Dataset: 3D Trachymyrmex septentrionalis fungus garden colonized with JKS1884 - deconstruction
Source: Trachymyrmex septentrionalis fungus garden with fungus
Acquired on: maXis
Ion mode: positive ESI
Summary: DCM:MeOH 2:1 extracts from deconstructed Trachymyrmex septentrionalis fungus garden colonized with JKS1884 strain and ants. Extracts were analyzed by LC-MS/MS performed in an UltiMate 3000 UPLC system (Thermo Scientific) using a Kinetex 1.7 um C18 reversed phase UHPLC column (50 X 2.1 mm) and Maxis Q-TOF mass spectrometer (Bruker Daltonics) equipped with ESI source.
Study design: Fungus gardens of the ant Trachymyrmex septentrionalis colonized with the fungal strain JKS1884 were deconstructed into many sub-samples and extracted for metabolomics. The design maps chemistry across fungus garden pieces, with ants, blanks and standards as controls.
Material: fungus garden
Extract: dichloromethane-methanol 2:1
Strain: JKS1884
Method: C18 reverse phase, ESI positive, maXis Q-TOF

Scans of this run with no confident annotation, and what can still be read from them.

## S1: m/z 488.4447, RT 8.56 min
strong (>30%): 208.2065 [C14H26N+]
medium (5-30%): 196.2073 209.2091 226.2177 [C14H28NO+]
weak (<5%): 175.1504 197.2076 227.2289 265.0612 321.1229 485.3827
Tentatively the lipid Cer 32:3;O2 (C32H59NO3, [M+H-H2O]+). Another ion of the same compound would help confirm this. Confidence 0.53.

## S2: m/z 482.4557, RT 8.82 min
strong (>30%): 208.2059 [C14H26N+]
medium (5-30%): 196.2057 [C13H26N+] 209.2091 226.2172 [C14H28NO+] 480.5503
weak (<5%): 180.1746 197.2110 210.2160 227.2193 256.2621
Likely the lipid Cer 30:1;O2 (C30H59NO3, [M+H]+). Confidence 0.71.

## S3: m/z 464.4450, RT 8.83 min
strong (>30%): 208.2057 [C14H26N+]
medium (5-30%): 180.1738 [C12H22N+] 196.2068 [C13H26N+] 209.2098 226.2166 [C14H28NO+]
weak (<5%): 194.1885 197.2065 210.2123 223.0596 368.3570
Likely the lipid Cer 30:1;O2 (C30H59NO3, [M+H-H2O]+). Confidence 0.75.

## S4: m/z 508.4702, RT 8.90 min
strong (>30%): 208.2059 [C14H26N+]
medium (5-30%): 196.2057 [C13H26N+] 209.2087 226.2165 [C14H28NO+]
weak (<5%): 197.2085 227.2201
Tentatively the lipid Cer 32:2;O2 (C32H61NO3, [M+H]+). Confidence 0.59.

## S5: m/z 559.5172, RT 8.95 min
strong (>30%): 278.2482 [C18H32NO+] 295.2727 [C16H36N2NaO+] 336.3262 [C22H42NO+] 353.3481
medium (5-30%): 279.2493 296.2759 337.3321 354.3543 459.3053 556.4707
Best ion formula, uncertain: C34H68N2NaO2+. Another ion of the same compound would help confirm this. Confidence 0.57.

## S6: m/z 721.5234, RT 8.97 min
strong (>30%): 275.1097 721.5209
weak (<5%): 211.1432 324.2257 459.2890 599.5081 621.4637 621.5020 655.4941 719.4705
No confident formula. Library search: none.

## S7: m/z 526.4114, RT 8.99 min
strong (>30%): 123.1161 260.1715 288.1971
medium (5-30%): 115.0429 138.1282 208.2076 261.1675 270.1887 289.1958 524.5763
Low-mass fragments fit 138.1282 C9H16N+, 123.1161 C9H15+. No confident formula. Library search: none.

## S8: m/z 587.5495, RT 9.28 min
strong (>30%): 306.2794 [C20H36NO+] 308.2931 [C20H38NO+] 323.3056 [C20H39N2O+] 325.3209 [C20H41N2O+] 334.3110 [C22H40NO+] 336.3263 [C22H42NO+] 351.3358 [C22H43N2O+] 353.3514 [C22H45N2O+]
medium (5-30%): 354.3540 587.5474 [C38H71N2O2+ (precursor)]
C38H71N2O2+; most likely C38H70N2O2 as [M+H]+. No structure assigned. Class: Fatty Acyls. Confidence 0.77.

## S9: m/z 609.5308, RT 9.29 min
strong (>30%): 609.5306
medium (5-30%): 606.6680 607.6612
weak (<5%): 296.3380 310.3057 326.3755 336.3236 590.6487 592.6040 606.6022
The ion is C38H70N2NaO2+. Another ion of the same compound would help confirm this.

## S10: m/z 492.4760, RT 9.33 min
strong (>30%): 180.1744 [C12H22N+] 208.2057 [C14H26N+]
medium (5-30%): 181.1770 196.2055 [C13H26N+] 209.2093 226.2163 [C14H28NO+]
weak (<5%): 168.1735 198.1861 [C12H24NO+] 236.2329 284.3002
Likely the lipid Cer 32:1;O2 (C32H63NO3, [M+H-H2O]+). Confidence 0.72.

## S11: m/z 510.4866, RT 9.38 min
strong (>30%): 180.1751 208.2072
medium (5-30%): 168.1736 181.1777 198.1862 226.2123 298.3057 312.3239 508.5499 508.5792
The ion is C32H64NO3+. A better scan would help confirm this.

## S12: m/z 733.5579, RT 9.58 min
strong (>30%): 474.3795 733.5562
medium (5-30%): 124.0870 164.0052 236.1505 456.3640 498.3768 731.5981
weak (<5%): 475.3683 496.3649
Best ion formula, uncertain: C42H78NaO8+. Another ion of the same compound would help confirm this.

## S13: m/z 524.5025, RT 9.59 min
strong (>30%): 194.1900 [C13H24N+]
medium (5-30%): 182.1910 [C12H24N+] 195.1938 208.2058 [C14H26N+] 212.2006 [C13H26NO+] 222.2210 [C15H28N+]
weak (<5%): 196.2031 209.2104 312.3214 522.5564
Tentatively the lipid Cer 33:1;O2 (C33H65NO3, [M+H]+). Confidence 0.67.

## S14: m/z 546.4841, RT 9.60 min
strong (>30%): 546.4854 [C33H65NNaO3+ (precursor)]
medium (5-30%): 195.1229 262.2498 [C16H33NNa+]
weak (<5%): 99.0423 [C3H8NaO2+] 167.0671 [C7H12NaO3+] 197.0835 206.1885 [C12H25NNa+] 491.4459 508.3593 544.5459
Tentatively the lipid Cer 33:1;O2 (C33H65NO3, [M+Na]+). Another ion of the same compound would help confirm this. Confidence 0.64.

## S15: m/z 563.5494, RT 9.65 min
strong (>30%): 282.2771 308.2957 [C20H38NO+] 310.3090 [C20H40NO+] 325.3209 [C20H41N2O+] 327.3334
medium (5-30%): 297.2886 [C18H37N2O+] 309.2977 311.3129 326.3225 338.3431 [C22H44NO+]
Best ion formula, uncertain: C36H71N2O2+. A better scan would help confirm this. Confidence 0.80.
